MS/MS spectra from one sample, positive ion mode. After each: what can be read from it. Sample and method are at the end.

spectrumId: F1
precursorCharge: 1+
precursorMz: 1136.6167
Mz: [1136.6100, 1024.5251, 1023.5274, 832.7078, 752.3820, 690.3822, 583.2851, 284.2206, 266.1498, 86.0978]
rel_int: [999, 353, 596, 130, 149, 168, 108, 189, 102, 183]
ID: Low-mass fragments fit 86.0978 C5H12N+. Commonly read as 86.0978 (leucine or isoleucine immonium), though other structures fit. It comes off at 2.5 min.

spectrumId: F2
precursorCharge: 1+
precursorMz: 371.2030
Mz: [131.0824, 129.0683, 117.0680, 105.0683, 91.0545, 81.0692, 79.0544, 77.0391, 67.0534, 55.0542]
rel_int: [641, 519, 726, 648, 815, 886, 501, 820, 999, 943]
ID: Low-mass fragments fit 91.0545 C7H7+, 79.0544 C6H7+, 77.0391 C6H5+, 55.0542 C4H7+. Commonly read as 91.0545 (benzyl or tropylium), though other structures fit. Formula candidates: C17H32NaO7+ (96% of fragment height). It comes off at 1.9 min.

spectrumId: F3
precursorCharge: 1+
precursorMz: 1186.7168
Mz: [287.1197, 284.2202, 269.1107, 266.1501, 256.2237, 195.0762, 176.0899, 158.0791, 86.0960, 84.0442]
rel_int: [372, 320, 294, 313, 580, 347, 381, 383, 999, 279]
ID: Low-mass fragments fit 86.0960 C5H12N+, 84.0442 C4H6NO+. Commonly read as 86.0960 (leucine or isoleucine immonium), 84.0442 (glutamate or glutamine fragment), though other structures fit. It comes off at 2.5 min.

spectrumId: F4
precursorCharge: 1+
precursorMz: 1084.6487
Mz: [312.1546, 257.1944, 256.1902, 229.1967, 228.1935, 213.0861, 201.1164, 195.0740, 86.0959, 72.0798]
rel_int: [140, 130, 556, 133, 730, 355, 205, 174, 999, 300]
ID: Low-mass fragments fit 86.0959 C5H12N+, 72.0798 C4H10N+. Commonly read as 86.0959 (leucine or isoleucine immonium), though other structures fit. It comes off at 2.4 min.

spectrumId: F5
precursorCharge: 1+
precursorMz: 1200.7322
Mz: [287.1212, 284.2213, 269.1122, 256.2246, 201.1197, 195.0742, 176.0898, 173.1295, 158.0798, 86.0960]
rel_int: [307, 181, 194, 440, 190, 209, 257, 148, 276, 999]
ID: Low-mass fragments fit 86.0960 C5H12N+. Commonly read as 86.0960 (leucine or isoleucine immonium), though other structures fit. It comes off at 2.6 min.

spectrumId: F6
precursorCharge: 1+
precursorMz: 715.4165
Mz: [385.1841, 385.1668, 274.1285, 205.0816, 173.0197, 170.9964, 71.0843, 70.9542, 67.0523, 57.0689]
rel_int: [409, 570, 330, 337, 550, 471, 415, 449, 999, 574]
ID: Low-mass fragments fit 71.0843 C5H11+, 57.0689 C4H9+. It comes off at 2.5 min.

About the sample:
Organism or sample type: Antarctic bacteria
MS platform: Agilent QTOF
Treatment: lipopolysaccharide (LPS)
Medium: CGA
Title: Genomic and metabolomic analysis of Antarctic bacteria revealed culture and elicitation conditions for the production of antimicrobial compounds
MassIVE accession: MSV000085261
